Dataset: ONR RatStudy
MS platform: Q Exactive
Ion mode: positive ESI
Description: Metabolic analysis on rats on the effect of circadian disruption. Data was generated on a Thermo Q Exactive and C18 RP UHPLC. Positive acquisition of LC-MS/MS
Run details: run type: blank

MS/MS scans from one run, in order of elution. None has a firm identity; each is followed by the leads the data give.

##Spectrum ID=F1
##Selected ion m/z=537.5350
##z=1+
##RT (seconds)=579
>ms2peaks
pico 282.2781 intens. 100 C18H36NO+
pico 281.2946 intens. 33 C18H37N2+
pico 299.3049 intens. 24 C18H39N2O+
pico 283.2819 intens. 18
pico 537.5355 intens. 8 C34H69N2O2+ precursor
pico 300.3083 intens. 5
pico 299.0613 intens. 3
Result: Tentatively N-[2-(hexadecanoylamino)ethyl]hexadecanamide, CCCCCCCCCCCCCCCC(=O)NCCNC(=O)CCCCCCCCCCCCCCC or a related isomer (C34H68N2O2, [M+H]+). Class: Fatty Acyls.
Candidates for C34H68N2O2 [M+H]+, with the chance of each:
  N-[2-(hexadecanoylamino)ethyl]hexadecanamide, CCCCCCCCCCCCCCCC(=O)NCCNC(=O)CCCCCCCCCCCCCCC: 0.68
  none of these: 0.32

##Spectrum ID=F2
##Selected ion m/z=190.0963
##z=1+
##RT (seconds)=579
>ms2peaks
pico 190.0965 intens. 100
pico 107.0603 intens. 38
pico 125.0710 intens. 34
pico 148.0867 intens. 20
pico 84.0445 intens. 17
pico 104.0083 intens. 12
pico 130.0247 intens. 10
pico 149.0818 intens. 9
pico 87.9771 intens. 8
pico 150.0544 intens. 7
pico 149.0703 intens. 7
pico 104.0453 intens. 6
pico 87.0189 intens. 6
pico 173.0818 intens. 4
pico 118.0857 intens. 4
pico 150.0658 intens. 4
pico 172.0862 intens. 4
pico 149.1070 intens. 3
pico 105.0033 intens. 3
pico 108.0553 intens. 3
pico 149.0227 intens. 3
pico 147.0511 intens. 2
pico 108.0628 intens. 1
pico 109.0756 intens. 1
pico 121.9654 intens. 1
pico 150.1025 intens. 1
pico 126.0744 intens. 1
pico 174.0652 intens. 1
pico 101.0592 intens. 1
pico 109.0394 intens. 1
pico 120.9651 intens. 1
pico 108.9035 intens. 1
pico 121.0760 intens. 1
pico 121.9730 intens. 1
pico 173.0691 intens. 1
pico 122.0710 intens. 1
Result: Neutral losses: C2H2O to 148.0867.

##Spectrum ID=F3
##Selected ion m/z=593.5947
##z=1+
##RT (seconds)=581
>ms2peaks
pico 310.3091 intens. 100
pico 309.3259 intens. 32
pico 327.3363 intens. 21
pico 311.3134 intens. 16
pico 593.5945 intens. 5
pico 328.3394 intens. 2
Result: Ion formula C38H77N2O2+; adduct and structure open.

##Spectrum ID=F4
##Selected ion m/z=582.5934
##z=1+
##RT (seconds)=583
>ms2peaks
pico 282.2780 intens. 100 C18H36NO+
pico 281.2945 intens. 33 C18H37N2+
pico 299.3049 intens. 25 C18H39N2O+
pico 537.5351 intens. 25 C34H69N2O2+ (C2H7N lost)
pico 283.2820 intens. 19
pico 89.0597 intens. 12
pico 538.5374 intens. 10
pico 133.0859 intens. 7
pico 300.3083 intens. 4
pico 85.1014 intens. 3
Result: Best ion formula, uncertain: C36H76N3O2+.
Candidates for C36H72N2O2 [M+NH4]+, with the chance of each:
  N-[2-(hexadecanoylamino)ethyl]octadecanamide, CCCCCCCCCCCCCCCCCC(=O)NCCNC(=O)CCCCCCCCCCCCCCC: 0.16
  none of these: 0.84

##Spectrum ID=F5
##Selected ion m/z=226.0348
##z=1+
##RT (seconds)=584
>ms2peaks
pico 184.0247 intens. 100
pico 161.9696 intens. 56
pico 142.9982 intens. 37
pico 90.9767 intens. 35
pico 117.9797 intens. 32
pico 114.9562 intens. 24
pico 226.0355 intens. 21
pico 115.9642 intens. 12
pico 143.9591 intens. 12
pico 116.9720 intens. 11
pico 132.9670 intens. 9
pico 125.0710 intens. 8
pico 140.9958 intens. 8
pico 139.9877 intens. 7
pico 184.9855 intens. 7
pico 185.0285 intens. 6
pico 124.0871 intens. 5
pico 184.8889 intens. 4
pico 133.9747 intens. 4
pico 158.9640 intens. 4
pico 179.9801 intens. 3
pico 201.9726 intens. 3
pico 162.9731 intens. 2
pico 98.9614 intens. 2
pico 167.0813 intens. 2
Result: Reads as inorganic or metal-containing ion. This scan alone may not settle the call.

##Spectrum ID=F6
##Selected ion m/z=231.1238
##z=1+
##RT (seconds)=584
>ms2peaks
pico 231.1237 intens. 100 C12H15N4O+ precursor
pico 150.0662 intens. 57 C7H8N3O+ (C5H7N lost)
pico 148.0869 intens. 34 C8H10N3+ (C4H5NO lost)
pico 83.0605 intens. 20 C4H7N2+
pico 190.0968 intens. 12 C10H12N3O+ (C2H3N lost)
pico 107.0603 intens. 11 C6H7N2+
pico 149.0712 intens. 10 C8H9N2O+ (C4H6N2 lost)
pico 189.1136 intens. 9 C10H13N4+ (C2H2O lost)
pico 184.8891 intens. 4
pico 162.9977 intens. 4
pico 130.0247 intens. 4
pico 173.0309 intens. 3
pico 124.0873 intens. 2 C6H10N3+
pico 125.0710 intens. 2
pico 165.9629 intens. 2
pico 82.0655 intens. 2
pico 149.0906 intens. 2
pico 90.9768 intens. 2
pico 172.0872 intens. 2
pico 188.1186 intens. 2
pico 214.0973 intens. 1
Result: C12H15N4O+; most likely C12H14N4O as [M+H]+. No structure assigned.

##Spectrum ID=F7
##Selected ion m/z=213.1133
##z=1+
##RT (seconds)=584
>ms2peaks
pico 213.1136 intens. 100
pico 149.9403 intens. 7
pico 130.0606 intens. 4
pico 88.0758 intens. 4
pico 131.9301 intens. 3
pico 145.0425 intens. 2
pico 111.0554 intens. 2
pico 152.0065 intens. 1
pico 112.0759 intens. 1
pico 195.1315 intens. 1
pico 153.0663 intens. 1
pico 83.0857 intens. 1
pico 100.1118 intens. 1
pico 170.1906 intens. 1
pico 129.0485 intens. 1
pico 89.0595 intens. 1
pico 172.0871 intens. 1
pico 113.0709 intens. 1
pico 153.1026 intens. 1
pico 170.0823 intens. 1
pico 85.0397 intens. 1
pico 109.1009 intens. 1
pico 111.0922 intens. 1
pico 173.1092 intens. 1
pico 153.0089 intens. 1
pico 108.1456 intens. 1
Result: Reads as inorganic or metal-containing ion. This scan alone may not settle the call.

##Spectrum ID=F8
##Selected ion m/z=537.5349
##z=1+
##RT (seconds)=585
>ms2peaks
pico 282.2780 intens. 100 C18H36NO+
pico 281.2947 intens. 34 C18H37N2+
pico 299.3050 intens. 24 C18H39N2O+
pico 283.2822 intens. 18
pico 299.0612 intens. 16
pico 89.0598 intens. 10
pico 537.5362 intens. 9 C34H69N2O2+ precursor
pico 300.0608 intens. 7
pico 133.0860 intens. 7
pico 167.0556 intens. 5
pico 283.1760 intens. 4
pico 301.0596 intens. 4
pico 300.3084 intens. 3
pico 149.0450 intens. 3
pico 344.9777 intens. 2
pico 91.0577 intens. 2
pico 281.0518 intens. 2
Result: Tentatively N-[2-(hexadecanoylamino)ethyl]hexadecanamide, CCCCCCCCCCCCCCCC(=O)NCCNC(=O)CCCCCCCCCCCCCCC or a related isomer (C34H68N2O2, [M+H]+). Class: Fatty Acyls. This scan alone may not settle the call.
Candidates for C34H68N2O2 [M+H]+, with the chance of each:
  N-[2-(hexadecanoylamino)ethyl]hexadecanamide, CCCCCCCCCCCCCCCC(=O)NCCNC(=O)CCCCCCCCCCCCCCC: 0.62
  none of these: 0.38

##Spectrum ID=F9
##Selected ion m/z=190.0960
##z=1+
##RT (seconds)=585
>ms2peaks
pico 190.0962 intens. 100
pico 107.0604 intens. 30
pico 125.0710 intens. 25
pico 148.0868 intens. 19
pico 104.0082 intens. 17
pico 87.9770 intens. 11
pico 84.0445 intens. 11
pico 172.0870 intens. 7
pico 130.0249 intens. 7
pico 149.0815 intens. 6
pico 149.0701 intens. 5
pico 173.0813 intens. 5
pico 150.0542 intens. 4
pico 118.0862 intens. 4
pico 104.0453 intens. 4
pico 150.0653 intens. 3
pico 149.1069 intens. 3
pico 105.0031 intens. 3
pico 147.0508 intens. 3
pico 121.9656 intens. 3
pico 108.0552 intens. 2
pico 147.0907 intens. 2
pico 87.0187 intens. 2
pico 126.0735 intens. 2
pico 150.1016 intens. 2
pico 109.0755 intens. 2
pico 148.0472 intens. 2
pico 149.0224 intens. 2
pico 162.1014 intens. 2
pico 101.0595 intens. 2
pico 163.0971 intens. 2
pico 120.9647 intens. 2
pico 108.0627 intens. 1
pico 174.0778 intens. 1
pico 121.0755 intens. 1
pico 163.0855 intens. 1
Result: Unknown.

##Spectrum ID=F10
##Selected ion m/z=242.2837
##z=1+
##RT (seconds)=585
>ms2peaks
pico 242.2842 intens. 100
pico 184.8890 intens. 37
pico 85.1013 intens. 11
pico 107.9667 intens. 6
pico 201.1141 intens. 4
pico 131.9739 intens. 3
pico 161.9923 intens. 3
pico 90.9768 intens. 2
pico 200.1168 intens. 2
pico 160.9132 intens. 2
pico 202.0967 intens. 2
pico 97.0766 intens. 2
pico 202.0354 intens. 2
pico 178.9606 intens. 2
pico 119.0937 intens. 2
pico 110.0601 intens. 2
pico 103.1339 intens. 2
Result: Ion formula C16H36N+; adduct and structure open.

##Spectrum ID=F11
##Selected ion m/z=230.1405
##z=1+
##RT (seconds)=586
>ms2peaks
pico 230.1406 intens. 100 C12H16N5+ precursor
pico 148.0869 intens. 32 C8H10N3+ (C4H6N2 lost)
pico 189.1135 intens. 16 C10H13N4+ (C2H3N lost)
pico 184.8887 intens. 14
pico 162.9979 intens. 9
pico 149.0714 intens. 9
pico 190.0972 intens. 7
pico 90.9766 intens. 7
pico 211.1262 intens. 6
pico 107.0603 intens. 4 C6H7N2+
pico 172.0874 intens. 2 C10H10N3+ (C2H6N2 lost)
pico 149.0824 intens. 2 C7H9N4+ (C5H7N lost)
pico 213.1147 intens. 2
pico 104.0084 intens. 2
pico 188.1189 intens. 2 C11H14N3+ (CH2N2 lost)
pico 124.0867 intens. 2 C6H10N3+
pico 82.0652 intens. 2 C5H8N+
pico 165.9629 intens. 1
pico 87.9772 intens. 1
pico 125.0711 intens. 1
pico 214.0982 intens. 1
pico 190.0593 intens. 1
pico 149.0915 intens. 1
Result: Best ion formula, uncertain: C12H16N5+. Class: Diazines.

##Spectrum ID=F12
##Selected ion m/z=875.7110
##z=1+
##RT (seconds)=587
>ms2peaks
pico 875.7103 intens. 100 C55H96NaO6+ precursor
pico 81.0702 intens. 14 C6H9+
pico 619.4709 intens. 10 C39H64NaO4+
pico 95.0857 intens. 9 C7H11+
pico 597.4916 intens. 9
pico 595.4712 intens. 7
pico 90.9768 intens. 5
pico 93.0700 intens. 4 C7H9+
pico 620.4775 intens. 3 C39H65NaO4+•
pico 226.9525 intens. 3
pico 83.0857 intens. 3 C6H11+
pico 121.1014 intens. 3 C9H13+
pico 598.4922 intens. 3
pico 759.3419 intens. 2
pico 158.9654 intens. 2
pico 79.0545 intens. 2 C6H7+
pico 112.0672 intens. 2
Result: Best ion formula, uncertain: C55H96NaO6+.

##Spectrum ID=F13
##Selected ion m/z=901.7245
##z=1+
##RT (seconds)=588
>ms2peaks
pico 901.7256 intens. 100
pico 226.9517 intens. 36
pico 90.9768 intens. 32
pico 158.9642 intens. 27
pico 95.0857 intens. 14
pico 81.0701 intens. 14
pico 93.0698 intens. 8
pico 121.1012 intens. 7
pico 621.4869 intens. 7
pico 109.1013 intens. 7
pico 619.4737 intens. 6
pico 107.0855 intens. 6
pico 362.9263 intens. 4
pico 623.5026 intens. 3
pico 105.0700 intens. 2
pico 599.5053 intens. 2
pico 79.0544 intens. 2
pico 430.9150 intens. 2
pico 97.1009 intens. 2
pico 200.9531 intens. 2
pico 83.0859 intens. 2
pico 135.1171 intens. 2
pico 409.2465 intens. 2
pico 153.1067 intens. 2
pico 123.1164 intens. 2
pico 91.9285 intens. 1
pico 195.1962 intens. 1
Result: Ion formula C57H98NaO6+; adduct and structure open.

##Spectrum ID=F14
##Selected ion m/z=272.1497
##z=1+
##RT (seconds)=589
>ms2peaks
pico 272.1500 intens. 100 C14H18N5O+ precursor
pico 230.1402 intens. 52 C12H16N5+ (C2H2O lost)
pico 231.1237 intens. 24 C12H15N4O+ (C2H3N lost)
pico 124.0870 intens. 11 C6H10N3+
pico 148.0869 intens. 8 C8H10N3+
pico 149.0713 intens. 6 C8H9N2O+
pico 231.1432 intens. 5
pico 184.8893 intens. 5
pico 189.1140 intens. 5 C10H13N4+ (C4H5NO lost)
pico 213.1133 intens. 4 C12H13N4+ (C2H5NO lost)
pico 135.0033 intens. 3
pico 232.1277 intens. 3
pico 254.1397 intens. 2 C14H16N5+ (H2O lost)
pico 190.0974 intens. 2
pico 172.0867 intens. 2
pico 232.1060 intens. 1
Result: Best ion formula, uncertain: C14H18N5O+. Another ion of the same compound would help confirm this.

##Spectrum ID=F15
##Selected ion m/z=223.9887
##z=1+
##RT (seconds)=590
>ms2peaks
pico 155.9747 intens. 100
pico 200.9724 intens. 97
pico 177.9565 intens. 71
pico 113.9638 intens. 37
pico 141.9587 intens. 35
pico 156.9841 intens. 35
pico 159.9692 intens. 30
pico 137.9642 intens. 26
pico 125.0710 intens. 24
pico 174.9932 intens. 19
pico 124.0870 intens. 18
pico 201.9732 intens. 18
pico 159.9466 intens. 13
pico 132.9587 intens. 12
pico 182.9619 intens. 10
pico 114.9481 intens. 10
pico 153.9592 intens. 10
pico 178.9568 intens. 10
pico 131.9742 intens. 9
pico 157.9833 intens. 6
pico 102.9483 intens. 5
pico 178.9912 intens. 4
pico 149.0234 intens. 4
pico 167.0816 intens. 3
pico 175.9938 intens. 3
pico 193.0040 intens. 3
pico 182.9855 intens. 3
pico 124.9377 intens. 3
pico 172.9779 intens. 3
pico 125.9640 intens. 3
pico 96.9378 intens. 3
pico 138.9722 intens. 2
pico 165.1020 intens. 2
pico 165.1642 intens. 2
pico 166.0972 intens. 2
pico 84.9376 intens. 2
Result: Reads as inorganic or metal-containing ion.

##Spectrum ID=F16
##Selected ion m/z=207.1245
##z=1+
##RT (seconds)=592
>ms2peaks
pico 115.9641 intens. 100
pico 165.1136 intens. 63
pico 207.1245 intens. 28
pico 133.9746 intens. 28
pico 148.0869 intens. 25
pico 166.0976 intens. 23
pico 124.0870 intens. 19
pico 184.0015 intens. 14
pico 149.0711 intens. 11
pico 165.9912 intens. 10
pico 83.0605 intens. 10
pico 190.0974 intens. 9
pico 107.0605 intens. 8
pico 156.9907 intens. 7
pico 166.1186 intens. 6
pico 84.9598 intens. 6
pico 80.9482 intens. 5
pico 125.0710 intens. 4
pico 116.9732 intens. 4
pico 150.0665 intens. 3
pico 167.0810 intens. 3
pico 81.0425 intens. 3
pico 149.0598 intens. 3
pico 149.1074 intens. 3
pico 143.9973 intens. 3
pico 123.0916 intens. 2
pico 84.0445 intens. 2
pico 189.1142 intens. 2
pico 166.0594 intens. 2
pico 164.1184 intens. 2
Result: Ion formula C10H15N4O+; adduct and structure open.
